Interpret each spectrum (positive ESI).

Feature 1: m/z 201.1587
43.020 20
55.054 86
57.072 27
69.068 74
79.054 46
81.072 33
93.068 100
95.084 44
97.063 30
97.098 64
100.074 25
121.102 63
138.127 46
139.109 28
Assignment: Tentative composition C10H21N2O2+. Another ion of the same compound would help confirm this. It comes off at 65 s.

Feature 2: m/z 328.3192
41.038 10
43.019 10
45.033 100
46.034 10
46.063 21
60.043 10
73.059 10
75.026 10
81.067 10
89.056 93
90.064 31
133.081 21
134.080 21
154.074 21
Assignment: Tentative composition C20H42NO2+. This scan alone may not settle the call. Some main peaks are unassigned, so the spectrum may be mixed. It comes off at 66 s.

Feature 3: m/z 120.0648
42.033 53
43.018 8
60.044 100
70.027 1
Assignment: [M+H]+ of C4H9NO3; best candidate, uncertain: COC(=O)C(N)CO. Likely class: Carboxylic acids and derivatives. Confidence 0.62. It comes off at 65 s.
Peak assignments: 60.044 C2H6NO+ | 43.018 C2H3O+ | 42.033 C2H4N+
Chance of each structure for C4H9NO3 [M+H]+: COC(=O)C(N)CO, p=62% | none of these, p=38%

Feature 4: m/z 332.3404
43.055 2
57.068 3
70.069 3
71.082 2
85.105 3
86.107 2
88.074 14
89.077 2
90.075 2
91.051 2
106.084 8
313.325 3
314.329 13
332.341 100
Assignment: Neutral losses: H2O to 314.329. By mass alone: 43.055 C3H7+. It comes off at 68 s.

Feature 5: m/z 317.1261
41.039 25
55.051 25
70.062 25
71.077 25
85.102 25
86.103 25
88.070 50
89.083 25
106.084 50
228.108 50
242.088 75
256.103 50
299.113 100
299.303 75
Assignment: By mass alone: 85.102 C6H13+, 41.039 C3H5+. It comes off at 65 s.

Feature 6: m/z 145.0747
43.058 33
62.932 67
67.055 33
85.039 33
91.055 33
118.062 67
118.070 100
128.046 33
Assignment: Ion formula C9H9N2+; adduct and structure open. This scan alone may not settle the call. Some main peaks are unassigned, so the spectrum may be mixed. It comes off at 66 s.

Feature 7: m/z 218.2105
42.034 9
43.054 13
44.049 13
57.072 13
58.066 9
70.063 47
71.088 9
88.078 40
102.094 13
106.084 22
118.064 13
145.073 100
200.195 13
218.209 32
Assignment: Tentative composition C12H28NO2+. This scan alone may not settle the call. Some main peaks are unassigned, so the spectrum may be mixed. It comes off at 56 s.

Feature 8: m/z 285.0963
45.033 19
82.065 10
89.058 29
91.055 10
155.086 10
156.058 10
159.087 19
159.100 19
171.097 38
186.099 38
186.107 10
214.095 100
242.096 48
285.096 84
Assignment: By mass alone: 155.086 C12H11+, 91.055 C7H7+, 45.033 C2H5O+. It comes off at 67 s.

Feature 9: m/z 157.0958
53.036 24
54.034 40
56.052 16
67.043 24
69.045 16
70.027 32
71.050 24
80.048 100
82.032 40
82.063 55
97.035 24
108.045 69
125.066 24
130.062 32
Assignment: Tentative composition C7H13N2O2+. Some main peaks are unassigned, so the spectrum may be mixed. The spectrum may be mixed. It comes off at 69 s.

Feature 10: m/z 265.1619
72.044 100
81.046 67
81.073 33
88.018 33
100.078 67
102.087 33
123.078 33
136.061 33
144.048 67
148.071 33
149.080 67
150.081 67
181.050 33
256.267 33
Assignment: Tentative composition C12H25O6+. Another ion of the same compound would help confirm this. Some main peaks are unassigned, so the spectrum may be mixed. It comes off at 68 s.

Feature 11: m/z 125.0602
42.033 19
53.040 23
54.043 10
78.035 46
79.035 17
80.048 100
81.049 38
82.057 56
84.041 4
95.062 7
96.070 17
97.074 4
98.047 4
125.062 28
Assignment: By mass alone: 53.040 C4H5+. The spectrum may be mixed. It comes off at 58 s.

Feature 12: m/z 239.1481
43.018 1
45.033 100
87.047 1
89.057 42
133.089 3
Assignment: [M+H]+ of C10H22O6; best candidate, uncertain: pentaethylene glycol, OCCOCCOCCOCCOCCO. Likely class: Organooxygen compounds. Confidence 0.66. It comes off at 65 s.
Peak assignments: 45.033 C2H5O+
Chance of each structure for C10H22O6 [M+H]+: pentaethylene glycol, OCCOCCOCCOCCOCCO, p=66% | none of these, p=34%

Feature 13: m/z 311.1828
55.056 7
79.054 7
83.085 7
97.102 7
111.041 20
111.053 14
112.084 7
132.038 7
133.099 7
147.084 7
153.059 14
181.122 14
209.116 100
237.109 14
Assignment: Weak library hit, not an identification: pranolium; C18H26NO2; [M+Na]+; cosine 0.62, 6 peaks. By mass alone: 97.102 C7H13+, 83.085 C6H11+, 79.054 C6H7+. It comes off at 65 s.

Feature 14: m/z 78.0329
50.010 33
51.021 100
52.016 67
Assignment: Tentative composition C5H4N+. This scan alone may not settle the call. Confidence 0.75. It comes off at 60 s.
Peak assignments: 51.021 C4H3+

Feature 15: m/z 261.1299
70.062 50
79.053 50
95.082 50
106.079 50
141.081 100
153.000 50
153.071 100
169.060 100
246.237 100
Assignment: Ion formula C10H22NaO6+; adduct and structure open. Another ion of the same compound would help confirm this. It comes off at 66 s.

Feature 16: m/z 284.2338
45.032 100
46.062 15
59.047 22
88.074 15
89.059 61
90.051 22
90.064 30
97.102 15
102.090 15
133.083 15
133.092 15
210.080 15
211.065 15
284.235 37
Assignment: By mass alone: 97.102 C7H13+, 89.059 C4H9O2+, 45.032 C2H5O+. The spectrum may be mixed. It comes off at 55 s.

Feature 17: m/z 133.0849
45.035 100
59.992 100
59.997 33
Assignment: Tentative composition C6H13O3+. May be an in-source fragment. Some main peaks are unassigned, so the spectrum may be mixed. It comes off at 57 s.

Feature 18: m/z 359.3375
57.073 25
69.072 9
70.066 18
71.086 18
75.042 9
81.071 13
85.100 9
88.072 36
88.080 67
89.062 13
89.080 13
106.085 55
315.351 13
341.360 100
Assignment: By mass alone: 106.085 C4H12NO2+, 85.100 C6H13+, 81.071 C6H9+, 71.086 C5H11+, 70.066 C4H8N+. It comes off at 67 s.

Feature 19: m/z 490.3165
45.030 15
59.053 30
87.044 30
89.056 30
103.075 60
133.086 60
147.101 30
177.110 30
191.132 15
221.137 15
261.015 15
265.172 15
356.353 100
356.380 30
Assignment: Tentative composition C21H48NO11+. This scan alone may not settle the call. It comes off at 65 s.

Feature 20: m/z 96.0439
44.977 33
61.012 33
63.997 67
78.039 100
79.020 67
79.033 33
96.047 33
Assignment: Ion formula C5H6NO+; adduct and structure open. This scan alone may not settle the call. Some main peaks are unassigned, so the spectrum may be mixed. It comes off at 57 s.

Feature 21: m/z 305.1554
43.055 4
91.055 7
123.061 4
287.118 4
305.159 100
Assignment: [M+Na]+ of C12H26O7, probably Hexaethylene glycol, OCCOCCOCCOCCOCCOCCO. Likely class: Organooxygen compounds. Another ion of the same compound would help confirm this. Confidence 0.89. It comes off at 66 s.
Peak assignments: 305.159 precursor | 91.055 C7H7+ | 43.055 C3H7+

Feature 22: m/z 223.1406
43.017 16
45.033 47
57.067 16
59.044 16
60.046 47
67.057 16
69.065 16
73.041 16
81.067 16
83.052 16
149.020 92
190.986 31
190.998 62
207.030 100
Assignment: Ion formula C10H20N2NaO2+; adduct and structure open. Another ion of the same compound would help confirm this. Some main peaks are unassigned, so the spectrum may be mixed. It comes off at 63 s.

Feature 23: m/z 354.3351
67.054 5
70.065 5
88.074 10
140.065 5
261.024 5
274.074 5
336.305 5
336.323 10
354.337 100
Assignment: Tentative composition C22H44NO2+. It comes off at 66 s.

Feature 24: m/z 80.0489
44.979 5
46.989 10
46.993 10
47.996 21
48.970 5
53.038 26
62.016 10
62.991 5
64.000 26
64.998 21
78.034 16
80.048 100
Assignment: Ion formula C5H6N+; adduct and structure open. May be an in-source fragment. It comes off at 59 s.

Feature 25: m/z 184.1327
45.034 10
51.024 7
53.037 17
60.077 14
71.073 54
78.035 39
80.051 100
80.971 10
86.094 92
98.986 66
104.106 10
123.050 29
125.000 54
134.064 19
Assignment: Ion C10H18NO2+, likely [M]+ of C10H18NO2; structure open. Some main peaks are unassigned, so the spectrum may be mixed. It comes off at 59 s.

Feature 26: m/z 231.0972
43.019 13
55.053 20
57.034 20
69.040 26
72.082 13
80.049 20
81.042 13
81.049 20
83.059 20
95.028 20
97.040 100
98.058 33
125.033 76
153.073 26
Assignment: Tentative composition C9H15N2O5+. Confidence 0.55. It comes off at 55 s.
Peak assignments: 125.033 C5H5N2O2+ | 97.040 C4H5N2O+ | 83.059 C4H7N2+ | 80.049 C5H6N+ | 72.082 C4H10N+ | 57.034 C3H5O+ | 55.053 C4H7+

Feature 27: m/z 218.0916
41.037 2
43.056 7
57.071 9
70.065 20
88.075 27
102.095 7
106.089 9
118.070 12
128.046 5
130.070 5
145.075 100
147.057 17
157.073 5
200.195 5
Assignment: Ion C11H12N3O2+, likely [M+H]+ of C11H11N3O2; structure open. Confidence 0.73. It comes off at 66 s.
Peak assignments: 145.075 C9H9N2+ | 128.046 C4H6N3O2+ | 70.065 C4H8N+
Chance of each structure for C11H11N3O2 [M+H]+: 2-amino-3-quinazolin-4-ylpropanoic acid, NC(Cc1ncnc2ccccc12)C(=O)O, p=6% | Subtipyrroline A, CC1=NC(C(=O)O)Cc2c1[nH]c1cc[nH]c21, p=4% | none of these, p=90%

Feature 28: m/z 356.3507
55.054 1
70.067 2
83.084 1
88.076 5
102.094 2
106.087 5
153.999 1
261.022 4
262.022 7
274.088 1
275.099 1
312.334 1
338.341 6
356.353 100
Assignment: Tentative composition C22H46NO2+. It comes off at 65 s.

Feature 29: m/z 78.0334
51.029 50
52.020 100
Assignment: Tentative composition C5H4N+. This scan alone may not settle the call. Some main peaks are unassigned, so the spectrum may be mixed. It comes off at 59 s.

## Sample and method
Sample origin: Homo sapiens
MS platform: ABI Sciex 6600 TripleTOF
Study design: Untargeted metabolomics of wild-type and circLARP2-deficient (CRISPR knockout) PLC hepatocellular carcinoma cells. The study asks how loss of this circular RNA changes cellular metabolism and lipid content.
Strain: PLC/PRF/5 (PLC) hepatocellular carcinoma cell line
Genotype: circLARP2 knockout
Material: Cultured cells
This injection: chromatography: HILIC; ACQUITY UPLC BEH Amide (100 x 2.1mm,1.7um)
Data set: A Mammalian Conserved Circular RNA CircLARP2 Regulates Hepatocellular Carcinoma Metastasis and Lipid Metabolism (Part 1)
